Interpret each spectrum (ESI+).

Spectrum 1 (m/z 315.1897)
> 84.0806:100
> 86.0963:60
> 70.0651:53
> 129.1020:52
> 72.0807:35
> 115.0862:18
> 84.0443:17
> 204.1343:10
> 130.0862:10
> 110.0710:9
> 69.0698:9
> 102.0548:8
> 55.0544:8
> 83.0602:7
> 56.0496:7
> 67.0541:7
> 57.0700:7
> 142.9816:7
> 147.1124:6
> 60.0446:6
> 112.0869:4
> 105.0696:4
Fragments with one fitting formula: 147.1124 C6H15N2O2+, 130.0862 C6H12NO2+, 129.1020 C6H13N2O+, 115.0862 C5H11N2O+, 110.0710 C5H8N3+, 102.0548 C4H8NO2+, 86.0963 C5H12N+, 84.0806 C5H10N+, 84.0443 C4H6NO+, 83.0602 C4H7N2+, 72.0807 C4H10N+, 70.0651 C4H8N+, 69.0698 C5H9+, 67.0541 C5H7+, 60.0446 C2H6NO+, 57.0700 C4H9+, 56.0496 C3H6N+, 55.0544 C4H7+. Possible markers: 86.0963 (leucine or isoleucine immonium), 84.0806 (lysine or pipecolate immonium), 84.0443 (glutamate or glutamine fragment). Candidate ion formulas, none certain: C15H27N2O5+, score 0.14. Observed at 52 s.

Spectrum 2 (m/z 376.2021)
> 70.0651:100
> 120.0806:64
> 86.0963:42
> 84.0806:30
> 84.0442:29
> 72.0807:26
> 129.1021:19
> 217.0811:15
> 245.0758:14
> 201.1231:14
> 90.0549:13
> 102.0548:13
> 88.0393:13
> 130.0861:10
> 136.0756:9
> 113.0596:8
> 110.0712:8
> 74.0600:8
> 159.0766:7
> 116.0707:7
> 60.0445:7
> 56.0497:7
Fragments with one fitting formula: 159.0766 C6H11N2O3+, 136.0756 C8H10NO+, 130.0861 C6H12NO2+, 129.1021 C6H13N2O+, 120.0806 C8H10N+, 116.0707 C5H10NO2+, 113.0596 C6H9O2+, 110.0712 C5H8N3+, 102.0548 C4H8NO2+, 90.0549 C3H8NO2+, 88.0393 C3H6NO2+, 86.0963 C5H12N+, 84.0806 C5H10N+, 84.0442 C4H6NO+, 74.0600 C3H8NO+, 72.0807 C4H10N+, 70.0651 C4H8N+, 60.0445 C2H6NO+, 56.0497 C3H6N+. Possible markers: 120.0806 (phenylalanine immonium), 86.0963 (leucine or isoleucine immonium), 84.0806 (lysine or pipecolate immonium). Observed at 91 s.

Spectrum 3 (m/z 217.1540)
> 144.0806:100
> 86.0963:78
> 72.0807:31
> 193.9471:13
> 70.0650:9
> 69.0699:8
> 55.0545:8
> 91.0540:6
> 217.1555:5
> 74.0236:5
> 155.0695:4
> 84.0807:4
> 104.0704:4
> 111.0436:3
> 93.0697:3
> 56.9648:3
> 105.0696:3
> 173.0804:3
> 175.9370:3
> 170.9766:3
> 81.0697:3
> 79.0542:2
C10H21N2O3+; most likely C10H20N2O3 as [M+H]+. No structure assigned. Observed at 112 s.

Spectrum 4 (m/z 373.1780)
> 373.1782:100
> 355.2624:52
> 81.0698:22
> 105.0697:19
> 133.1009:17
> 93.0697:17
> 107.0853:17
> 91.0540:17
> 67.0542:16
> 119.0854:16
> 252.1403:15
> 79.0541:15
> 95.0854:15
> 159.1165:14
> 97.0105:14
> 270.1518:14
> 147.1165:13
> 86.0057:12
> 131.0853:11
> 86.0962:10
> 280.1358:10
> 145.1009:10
Fragments with one fitting formula: 159.1165 C12H15+, 147.1165 C11H15+, 145.1009 C11H13+, 133.1009 C10H13+, 131.0853 C10H11+, 119.0854 C9H11+, 107.0853 C8H11+, 105.0697 C8H9+, 95.0854 C7H11+, 93.0697 C7H9+, 91.0540 C7H7+, 86.0962 C5H12N+, 81.0698 C6H9+, 79.0541 C6H7+, 67.0542 C5H7+. Possible markers: 91.0540 (benzyl or tropylium), 86.0962 (leucine or isoleucine immonium). Observed at 154 s.

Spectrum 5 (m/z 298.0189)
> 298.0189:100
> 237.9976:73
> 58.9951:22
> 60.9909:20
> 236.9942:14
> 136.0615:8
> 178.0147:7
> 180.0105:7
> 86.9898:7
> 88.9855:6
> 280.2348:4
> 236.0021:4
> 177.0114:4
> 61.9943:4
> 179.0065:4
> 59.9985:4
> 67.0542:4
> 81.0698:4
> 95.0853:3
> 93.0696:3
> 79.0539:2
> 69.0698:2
Losses from the precursor: C2H4O2 to 237.9976. Observed at 156 s.

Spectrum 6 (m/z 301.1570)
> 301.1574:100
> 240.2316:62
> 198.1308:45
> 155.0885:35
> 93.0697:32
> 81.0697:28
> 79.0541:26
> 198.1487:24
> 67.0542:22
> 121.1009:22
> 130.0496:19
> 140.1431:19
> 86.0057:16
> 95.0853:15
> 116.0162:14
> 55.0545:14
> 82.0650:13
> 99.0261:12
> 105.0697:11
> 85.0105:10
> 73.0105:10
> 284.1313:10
Tentative composition C14H25N2O3S+. (p = 0.52). Observed at 162 s.
Annotated peaks: 55.0545 = C4H7+; 67.0542 = C5H7+; 73.0105 = C3H5S+; 79.0541 = C6H7+; 81.0697 = C6H9+; 82.0650 = C5H8N+; 85.0105 = C4H5S+; 86.0057 = C3H4NS+; 93.0697 = C7H9+; 95.0853 = C7H11+; 99.0261 = C5H7S+; 105.0697 = C8H9+; 116.0162 = C4H6NOS+; 121.1009 = C9H13+; 130.0496 = C5H8NO3+; 140.1431 = C9H18N+; 155.0885 = C9H15S+; 198.1308 = C11H20NS+; 198.1487 = C11H20NO2+; 284.1313 = C14H22NO3S+; 301.1574 = C14H25N2O3S+ precursor
Structure candidates for C14H24N2O3S [M+H]+, most likely first: 0.19 CCCCCC=CCC1NC(C(=O)NCC(=O)O)CS1 (in silico); 0.81 other

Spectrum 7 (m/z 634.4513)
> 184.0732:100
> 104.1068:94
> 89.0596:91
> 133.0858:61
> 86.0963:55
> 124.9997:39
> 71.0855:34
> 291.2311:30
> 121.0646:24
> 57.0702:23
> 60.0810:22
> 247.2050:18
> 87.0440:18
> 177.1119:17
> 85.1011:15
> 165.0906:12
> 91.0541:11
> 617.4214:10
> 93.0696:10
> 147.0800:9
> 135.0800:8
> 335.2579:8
Fragments with one fitting formula: 135.0800 C9H11O+, 133.0858 C6H13O3+, 121.0646 C8H9O+, 104.1068 C5H14NO+, 93.0696 C7H9+, 91.0541 C7H7+, 89.0596 C4H9O2+, 87.0440 C4H7O2+, 86.0963 C5H12N+, 85.1011 C6H13+, 71.0855 C5H11+, 60.0810 C3H10N+, 57.0702 C4H9+. Possible markers: 133.0858 (polyethylene glycol unit), 104.1068 (choline), 89.0596 (polyethylene glycol unit). Observed at 185 s.

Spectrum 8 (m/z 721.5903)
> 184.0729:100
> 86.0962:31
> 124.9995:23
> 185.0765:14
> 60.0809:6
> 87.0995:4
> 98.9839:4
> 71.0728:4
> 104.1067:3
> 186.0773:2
The ion is C40H83NO7P+. Likely class: Glycerophospholipids. What was isolated is the M+1 isotope of that ion. (p = 0.98). Observed at 201 s.

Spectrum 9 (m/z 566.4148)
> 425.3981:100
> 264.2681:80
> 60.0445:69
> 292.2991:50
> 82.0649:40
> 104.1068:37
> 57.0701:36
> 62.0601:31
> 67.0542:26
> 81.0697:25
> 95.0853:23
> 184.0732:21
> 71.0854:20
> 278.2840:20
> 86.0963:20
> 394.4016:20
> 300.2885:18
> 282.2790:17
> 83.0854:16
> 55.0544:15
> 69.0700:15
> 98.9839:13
Tentative composition C29H61NO7P+. Likely class: Glycerophospholipids. A better scan would help confirm this. (p = 0.88). Observed at 221 s.
Annotated peaks: 55.0544 = C4H7+; 57.0701 = C4H9+; 60.0445 = C2H6NO+; 62.0601 = C2H8NO+; 67.0542 = C5H7+; 69.0700 = C5H9+; 71.0854 = C5H11+; 81.0697 = C6H9+; 82.0649 = C5H8N+; 83.0854 = C6H11+; 86.0963 = C5H12N+; 95.0853 = C7H11+; 98.9839 = H4O4P+; 104.1068 = C5H14NO+; 184.0732 = C5H15NO4P+; 264.2681 = C18H34N+; 278.2840 = C19H36N+; 282.2790 = C18H36NO+; 292.2991 = C20H38N+; 300.2885 = C18H38NO2+; 425.3981 = C27H53O3+

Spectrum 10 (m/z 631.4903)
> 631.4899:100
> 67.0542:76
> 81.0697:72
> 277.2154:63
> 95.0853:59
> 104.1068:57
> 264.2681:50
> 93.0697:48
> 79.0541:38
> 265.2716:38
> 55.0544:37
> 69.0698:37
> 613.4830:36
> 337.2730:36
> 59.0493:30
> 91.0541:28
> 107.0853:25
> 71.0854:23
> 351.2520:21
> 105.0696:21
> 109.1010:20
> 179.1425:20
Fragments with one fitting formula: 109.1010 C8H13+, 107.0853 C8H11+, 105.0696 C8H9+, 104.1068 C5H14NO+, 95.0853 C7H11+, 93.0697 C7H9+, 91.0541 C7H7+, 81.0697 C6H9+, 79.0541 C6H7+, 71.0854 C5H11+, 69.0698 C5H9+, 67.0542 C5H7+, 59.0493 C3H7O+, 55.0544 C4H7+. Possible markers: 104.1068 (choline), 91.0541 (benzyl or tropylium). Observed at 225 s.

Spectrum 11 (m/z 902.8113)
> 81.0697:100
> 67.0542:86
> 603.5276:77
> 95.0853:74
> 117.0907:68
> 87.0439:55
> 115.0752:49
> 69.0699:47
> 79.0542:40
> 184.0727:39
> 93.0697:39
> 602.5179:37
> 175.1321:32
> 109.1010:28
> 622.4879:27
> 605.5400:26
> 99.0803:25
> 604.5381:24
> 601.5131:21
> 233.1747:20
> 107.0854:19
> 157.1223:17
Fragments with one fitting formula: 157.1223 C9H17O2+, 117.0907 C6H13O2+, 115.0752 C6H11O2+, 109.1010 C8H13+, 107.0854 C8H11+, 99.0803 C6H11O+, 95.0853 C7H11+, 93.0697 C7H9+, 87.0439 C4H7O2+, 81.0697 C6H9+, 79.0542 C6H7+, 69.0699 C5H9+, 67.0542 C5H7+. Observed at 227 s.

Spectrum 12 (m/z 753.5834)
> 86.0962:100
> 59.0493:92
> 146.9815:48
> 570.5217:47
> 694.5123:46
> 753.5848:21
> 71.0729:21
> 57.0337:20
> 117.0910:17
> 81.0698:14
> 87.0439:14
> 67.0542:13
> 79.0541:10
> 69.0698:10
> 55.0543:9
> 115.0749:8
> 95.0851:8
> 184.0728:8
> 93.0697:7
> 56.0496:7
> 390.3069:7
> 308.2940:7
Probably SM 36:1;O2, C41H83N2O6P, as [M+Na]+. (p = 0.86). Observed at 247 s.
Annotated peaks: 55.0543 = C4H7+; 56.0496 = C3H6N+; 57.0337 = C3H5O+; 59.0493 = C3H7O+; 67.0542 = C5H7+; 69.0698 = C5H9+; 79.0541 = C6H7+; 81.0698 = C6H9+; 86.0962 = C5H12N+; 87.0439 = C4H7O2+; 93.0697 = C7H9+; 95.0851 = C7H11+; 115.0749 = C6H11O2+; 117.0910 = C6H13O2+; 146.9815 = C2H5NaO4P+; 308.2940 = C20H38NO+; 694.5123 = C38H74NNaO6P+; 753.5848 = C41H83N2NaO6P+ precursor

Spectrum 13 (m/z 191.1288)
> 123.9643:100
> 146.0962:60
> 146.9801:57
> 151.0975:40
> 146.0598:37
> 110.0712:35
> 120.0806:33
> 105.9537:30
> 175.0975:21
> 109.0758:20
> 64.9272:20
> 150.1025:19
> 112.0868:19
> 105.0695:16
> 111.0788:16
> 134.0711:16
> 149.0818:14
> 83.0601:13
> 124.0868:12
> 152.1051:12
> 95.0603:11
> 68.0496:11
Tentative composition C10H15N4+. (p = 0.53). Observed at 257 s.
Annotated peaks: 68.0496 = C4H6N+; 83.0601 = C4H7N2+; 95.0603 = C5H7N2+; 105.0695 = C8H9+; 109.0758 = C6H9N2+; 110.0712 = C5H8N3+; 112.0868 = C5H10N3+; 120.0806 = C8H10N+; 124.0868 = C6H10N3+; 134.0711 = C7H8N3+; 149.0818 = C7H9N4+; 150.1025 = C8H12N3+; 151.0975 = C7H11N4+; 152.1051 = C7H12N4+•; 175.0975 = C9H11N4+

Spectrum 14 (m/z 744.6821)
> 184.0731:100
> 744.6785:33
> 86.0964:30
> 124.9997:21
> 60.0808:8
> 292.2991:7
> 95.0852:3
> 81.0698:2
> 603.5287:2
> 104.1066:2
Fragments with one fitting formula: 86.0964 C5H12N+, 60.0808 C3H10N+. Observed at 305 s.

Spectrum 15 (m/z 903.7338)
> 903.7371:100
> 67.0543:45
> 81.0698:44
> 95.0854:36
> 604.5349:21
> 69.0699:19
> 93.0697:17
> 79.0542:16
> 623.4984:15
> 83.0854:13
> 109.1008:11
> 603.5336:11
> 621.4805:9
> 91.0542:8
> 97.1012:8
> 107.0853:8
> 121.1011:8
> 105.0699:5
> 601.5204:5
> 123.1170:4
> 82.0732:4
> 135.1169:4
Tentative composition C57H98NaO6+. Observed at 307 s.

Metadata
Organism: Mus musculus
MS platform: Q Exactive
Time: 89 days
Stomach position: right
Material: stomach tissue
Method: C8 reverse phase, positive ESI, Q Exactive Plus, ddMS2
Health: uninfected
Dataset: Mice GIMap Stomach Positive
MassIVE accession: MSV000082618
